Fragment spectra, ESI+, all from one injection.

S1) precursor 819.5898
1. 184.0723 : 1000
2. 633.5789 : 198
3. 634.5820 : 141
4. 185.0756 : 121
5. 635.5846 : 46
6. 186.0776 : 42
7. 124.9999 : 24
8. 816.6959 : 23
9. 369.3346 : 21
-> Likely the lipid PS 38:1 (C44H84NO10P, [M+H]+). What was isolated is the M+1 isotope of that ion. Confidence 0.70. RT = 11.0 min

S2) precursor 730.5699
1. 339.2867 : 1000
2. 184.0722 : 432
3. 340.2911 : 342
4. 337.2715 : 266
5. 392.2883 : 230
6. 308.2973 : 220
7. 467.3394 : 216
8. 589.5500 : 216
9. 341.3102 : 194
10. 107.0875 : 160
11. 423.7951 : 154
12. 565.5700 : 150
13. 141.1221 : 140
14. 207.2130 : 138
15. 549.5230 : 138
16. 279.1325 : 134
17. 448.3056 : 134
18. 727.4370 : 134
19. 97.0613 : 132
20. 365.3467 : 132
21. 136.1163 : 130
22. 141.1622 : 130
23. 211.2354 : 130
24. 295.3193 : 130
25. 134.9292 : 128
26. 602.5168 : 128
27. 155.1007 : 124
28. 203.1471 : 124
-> Tentative composition C41H81NO7P+. RT = 11.2 min

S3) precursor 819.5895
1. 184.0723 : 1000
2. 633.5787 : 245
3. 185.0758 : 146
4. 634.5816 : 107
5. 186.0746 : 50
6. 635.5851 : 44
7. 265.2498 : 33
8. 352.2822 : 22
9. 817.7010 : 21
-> Tentatively the lipid PS 38:1 (C44H84NO10P, [M+H]+). What was isolated is the M+1 isotope of that ion. Confidence 0.68. RT = 10.8 min

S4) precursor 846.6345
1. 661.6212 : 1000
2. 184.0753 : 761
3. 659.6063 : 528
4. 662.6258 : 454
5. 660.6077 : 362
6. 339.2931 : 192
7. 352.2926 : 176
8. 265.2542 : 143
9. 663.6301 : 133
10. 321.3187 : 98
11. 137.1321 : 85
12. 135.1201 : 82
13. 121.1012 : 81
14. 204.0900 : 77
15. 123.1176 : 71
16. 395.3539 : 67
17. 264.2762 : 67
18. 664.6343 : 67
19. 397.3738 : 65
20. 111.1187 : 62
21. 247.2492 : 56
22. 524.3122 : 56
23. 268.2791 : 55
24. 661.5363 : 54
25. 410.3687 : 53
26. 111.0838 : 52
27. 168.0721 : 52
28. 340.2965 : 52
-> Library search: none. No confident formula. By mass alone: 137.1321 C10H17+, 121.1012 C9H13+. RT = 11.5 min

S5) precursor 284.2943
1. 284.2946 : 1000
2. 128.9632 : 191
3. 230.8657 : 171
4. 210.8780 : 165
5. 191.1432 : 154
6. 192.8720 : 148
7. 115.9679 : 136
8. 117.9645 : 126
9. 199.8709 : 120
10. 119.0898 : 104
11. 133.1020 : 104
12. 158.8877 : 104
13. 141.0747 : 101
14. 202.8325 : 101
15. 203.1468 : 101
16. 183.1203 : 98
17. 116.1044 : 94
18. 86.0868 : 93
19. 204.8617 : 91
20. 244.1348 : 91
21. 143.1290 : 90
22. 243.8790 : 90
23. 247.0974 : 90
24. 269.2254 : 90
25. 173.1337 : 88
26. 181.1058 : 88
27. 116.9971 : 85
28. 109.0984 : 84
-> Tentative composition C18H38NO+. Much of the strong signal is not assigned to this ion. RT = 8.9 min

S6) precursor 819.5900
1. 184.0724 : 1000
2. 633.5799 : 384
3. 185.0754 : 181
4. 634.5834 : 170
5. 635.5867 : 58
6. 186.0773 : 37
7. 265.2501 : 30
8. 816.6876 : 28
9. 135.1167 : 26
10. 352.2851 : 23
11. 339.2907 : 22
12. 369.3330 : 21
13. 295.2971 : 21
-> Tentatively the lipid PS 38:1 (C44H84NO10P, [M+H]+). What was isolated is the M+1 isotope of that ion. Confidence 0.59. RT = 11.1 min

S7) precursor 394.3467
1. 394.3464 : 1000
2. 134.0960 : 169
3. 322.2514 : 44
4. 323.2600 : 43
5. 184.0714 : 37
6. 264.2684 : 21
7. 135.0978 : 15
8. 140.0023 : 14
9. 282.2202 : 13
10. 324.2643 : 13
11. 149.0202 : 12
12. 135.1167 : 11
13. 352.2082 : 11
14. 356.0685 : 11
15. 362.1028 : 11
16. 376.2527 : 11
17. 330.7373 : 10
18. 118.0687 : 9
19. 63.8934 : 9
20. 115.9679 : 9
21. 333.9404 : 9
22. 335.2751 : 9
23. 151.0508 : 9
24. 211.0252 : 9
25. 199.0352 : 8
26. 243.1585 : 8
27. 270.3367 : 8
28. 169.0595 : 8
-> Tentatively DODPA, CC(C)(C)CC(C)(C)c1ccc(Nc2ccc(C(C)(C)CC(C)(C)C)cc2)cc1 or a related isomer (C28H43N, [M+H]+). Likely class: Benzene and substituted derivatives. Confidence 0.59. RT = 12.3 min.
Ranked candidates for C28H43N [M+H]+: 0.47 DODPA, CC(C)(C)CC(C)(C)c1ccc(Nc2ccc(C(C)(C)CC(C)(C)C)cc2)cc1 | 0.05 CCC(C)CC(C)(C)c1ccc(Nc2ccc(C(C)(C)CC(C)(C)C)cc2)cc1 | 0.48 something else
Peaks: 134.0960 C9H12N+ | 135.1167 C10H15+ | 264.2684 C18H34N+ | 282.2202 C20H28N+ | 322.2514 C23H32N+ (C5H12 lost) | 323.2600 C23H33N+• | 394.3464 C28H44N+ precursor

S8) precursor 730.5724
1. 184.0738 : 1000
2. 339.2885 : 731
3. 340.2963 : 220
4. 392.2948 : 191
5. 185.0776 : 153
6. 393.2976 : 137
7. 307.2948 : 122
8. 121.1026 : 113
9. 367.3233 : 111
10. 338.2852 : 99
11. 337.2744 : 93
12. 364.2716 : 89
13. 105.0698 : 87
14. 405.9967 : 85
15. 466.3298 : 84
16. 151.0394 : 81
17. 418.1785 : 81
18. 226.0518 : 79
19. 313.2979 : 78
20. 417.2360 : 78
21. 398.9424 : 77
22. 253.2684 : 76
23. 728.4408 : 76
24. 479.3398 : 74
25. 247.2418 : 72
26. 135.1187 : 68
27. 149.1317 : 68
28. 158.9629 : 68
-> The ion is C41H81NO7P+. Likely class: Glycerophospholipids. Confidence 0.99. RT = 11.4 min.
Peaks: 105.0698 C8H9+ | 149.1317 C11H17+ | 151.0394 C8H7O3+ | 247.2418 C18H31+ | 339.2885 C21H39O3+ | 367.3233 C26H41N+• | 392.2948 C27H38NO+ | 393.2976 C24H41O4+ | 466.3298 C23H49NO6P+

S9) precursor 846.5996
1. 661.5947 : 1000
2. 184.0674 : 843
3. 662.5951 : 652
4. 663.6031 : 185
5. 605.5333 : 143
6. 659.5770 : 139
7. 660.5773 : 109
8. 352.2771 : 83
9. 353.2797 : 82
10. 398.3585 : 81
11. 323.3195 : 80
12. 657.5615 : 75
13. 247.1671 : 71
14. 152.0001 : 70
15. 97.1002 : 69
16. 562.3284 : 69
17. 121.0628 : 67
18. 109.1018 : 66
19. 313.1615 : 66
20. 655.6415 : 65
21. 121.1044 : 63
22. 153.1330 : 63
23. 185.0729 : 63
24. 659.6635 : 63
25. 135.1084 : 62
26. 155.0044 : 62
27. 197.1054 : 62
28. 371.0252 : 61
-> Tentative composition C49H85NO8P+. A better scan would help confirm this. RT = 9.9 min

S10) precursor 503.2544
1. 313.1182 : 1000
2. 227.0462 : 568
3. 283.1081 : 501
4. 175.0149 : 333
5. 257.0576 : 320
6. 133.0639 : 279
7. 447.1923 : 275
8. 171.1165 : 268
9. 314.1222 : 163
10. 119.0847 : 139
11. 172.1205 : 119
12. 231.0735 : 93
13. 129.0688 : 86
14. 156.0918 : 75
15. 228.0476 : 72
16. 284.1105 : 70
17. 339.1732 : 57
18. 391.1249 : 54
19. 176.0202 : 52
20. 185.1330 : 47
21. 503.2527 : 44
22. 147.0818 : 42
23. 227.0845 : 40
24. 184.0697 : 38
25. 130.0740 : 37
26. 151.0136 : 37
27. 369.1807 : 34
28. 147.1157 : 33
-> Tentative composition C28H40O6P+. Confidence 0.52. RT = 8.7 min.
Peaks: 119.0847 C9H11+ | 129.0688 C10H9+ | 133.0639 C9H9O+ | 171.1165 C13H15+ | 175.0149 C6H8O4P+ | 227.0462 C10H12O4P+ | 227.0845 C18H11+ | 283.1081 C14H20O4P+ | 313.1182 C15H22O5P+ | 339.1732 C25H23O+ | 447.1923 C24H32O6P+ (C4H8 lost) | 503.2527 C28H40O6P+ precursor

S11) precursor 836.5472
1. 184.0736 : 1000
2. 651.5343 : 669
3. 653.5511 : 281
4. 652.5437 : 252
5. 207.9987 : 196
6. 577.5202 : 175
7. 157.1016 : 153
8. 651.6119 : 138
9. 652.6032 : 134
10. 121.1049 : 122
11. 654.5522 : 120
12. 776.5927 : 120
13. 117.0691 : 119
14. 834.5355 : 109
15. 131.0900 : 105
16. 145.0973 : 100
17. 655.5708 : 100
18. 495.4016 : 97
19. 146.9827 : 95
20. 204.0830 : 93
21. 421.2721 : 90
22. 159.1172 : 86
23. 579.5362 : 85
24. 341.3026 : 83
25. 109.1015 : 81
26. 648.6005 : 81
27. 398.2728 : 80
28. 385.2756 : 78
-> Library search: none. No confident formula. By mass alone: 117.0691 C9H9+, 109.1015 C8H13+. RT = 11.8 min

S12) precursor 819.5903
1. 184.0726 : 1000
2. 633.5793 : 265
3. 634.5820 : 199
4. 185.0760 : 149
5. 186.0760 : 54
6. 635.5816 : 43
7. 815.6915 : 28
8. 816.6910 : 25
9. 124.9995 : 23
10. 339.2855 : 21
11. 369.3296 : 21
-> Likely the lipid PS 38:1 (C44H84NO10P, [M+H]+). What was isolated is the M+1 isotope of that ion. Confidence 0.78. RT = 10.9 min

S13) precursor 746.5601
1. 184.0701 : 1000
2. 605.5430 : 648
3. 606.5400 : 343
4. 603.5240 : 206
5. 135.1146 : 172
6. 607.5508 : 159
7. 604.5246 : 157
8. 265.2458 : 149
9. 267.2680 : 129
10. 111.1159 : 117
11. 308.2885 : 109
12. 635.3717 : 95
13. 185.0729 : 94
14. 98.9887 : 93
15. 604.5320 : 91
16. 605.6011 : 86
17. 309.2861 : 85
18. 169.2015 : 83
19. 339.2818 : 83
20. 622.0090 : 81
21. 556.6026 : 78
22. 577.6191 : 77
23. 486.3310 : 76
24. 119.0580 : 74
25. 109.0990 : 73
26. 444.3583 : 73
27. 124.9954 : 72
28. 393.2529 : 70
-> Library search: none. No confident formula. Losses from the precursor: C2H8NO4P to 605.5430. By mass alone: 111.1159 C8H15+. RT = 10.3 min

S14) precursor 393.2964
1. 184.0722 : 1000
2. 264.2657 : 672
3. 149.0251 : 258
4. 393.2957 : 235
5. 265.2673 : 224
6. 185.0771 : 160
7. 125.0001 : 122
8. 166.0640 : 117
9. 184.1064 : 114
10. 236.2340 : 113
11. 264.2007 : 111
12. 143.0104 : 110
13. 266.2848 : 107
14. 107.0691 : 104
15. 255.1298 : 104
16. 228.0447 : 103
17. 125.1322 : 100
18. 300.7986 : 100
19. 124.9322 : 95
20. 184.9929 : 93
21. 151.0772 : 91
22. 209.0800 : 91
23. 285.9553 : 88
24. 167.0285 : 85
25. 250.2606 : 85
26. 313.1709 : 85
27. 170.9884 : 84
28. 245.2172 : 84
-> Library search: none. No confident formula. By mass alone: 125.1322 C9H17+, 107.0691 C4H11O3+. RT = 11.1 min

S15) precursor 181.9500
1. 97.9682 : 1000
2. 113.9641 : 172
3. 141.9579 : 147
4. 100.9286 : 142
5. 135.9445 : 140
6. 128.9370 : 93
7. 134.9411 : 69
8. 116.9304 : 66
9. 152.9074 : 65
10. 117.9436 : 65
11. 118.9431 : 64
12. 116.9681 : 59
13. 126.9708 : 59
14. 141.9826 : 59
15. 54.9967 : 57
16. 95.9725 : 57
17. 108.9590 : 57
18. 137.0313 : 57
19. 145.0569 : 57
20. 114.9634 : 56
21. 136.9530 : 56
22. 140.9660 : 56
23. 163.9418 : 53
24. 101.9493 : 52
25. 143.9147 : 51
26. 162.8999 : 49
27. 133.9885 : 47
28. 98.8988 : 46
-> Reads as inorganic or metal-containing ion. Confidence 0.65. RT = 16.7 min

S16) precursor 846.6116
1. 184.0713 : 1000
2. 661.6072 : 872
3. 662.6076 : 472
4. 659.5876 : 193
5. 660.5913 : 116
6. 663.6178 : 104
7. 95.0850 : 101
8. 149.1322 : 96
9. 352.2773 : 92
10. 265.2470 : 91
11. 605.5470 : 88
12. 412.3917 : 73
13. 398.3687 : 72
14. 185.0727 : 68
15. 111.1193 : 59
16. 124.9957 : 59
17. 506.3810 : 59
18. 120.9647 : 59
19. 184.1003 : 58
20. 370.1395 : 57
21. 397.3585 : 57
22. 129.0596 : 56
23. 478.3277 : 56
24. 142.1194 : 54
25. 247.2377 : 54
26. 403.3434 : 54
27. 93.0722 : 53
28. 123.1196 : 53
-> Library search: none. No confident formula. By mass alone: 149.1322 C11H17+, 95.0850 C7H11+. RT = 10.5 min

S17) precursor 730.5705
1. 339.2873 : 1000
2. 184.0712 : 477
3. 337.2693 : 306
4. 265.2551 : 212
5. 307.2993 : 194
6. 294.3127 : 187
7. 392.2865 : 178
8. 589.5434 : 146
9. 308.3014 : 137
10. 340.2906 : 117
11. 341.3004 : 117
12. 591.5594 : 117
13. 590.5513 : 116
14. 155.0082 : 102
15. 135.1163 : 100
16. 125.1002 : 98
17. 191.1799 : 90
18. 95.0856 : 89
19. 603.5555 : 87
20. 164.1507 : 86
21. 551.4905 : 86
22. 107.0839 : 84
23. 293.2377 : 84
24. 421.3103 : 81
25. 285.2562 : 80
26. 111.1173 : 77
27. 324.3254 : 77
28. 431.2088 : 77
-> The ion is C41H81NO7P+. RT = 9.0 min

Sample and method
Organism: Homo sapiens
Acquired on: maXis
Study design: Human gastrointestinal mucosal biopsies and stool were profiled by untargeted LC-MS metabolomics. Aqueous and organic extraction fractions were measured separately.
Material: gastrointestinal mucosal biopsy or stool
Method: organic extract, maXis
Data set: Human dataset
Tags: Human, Gastrointestinal tract
Repository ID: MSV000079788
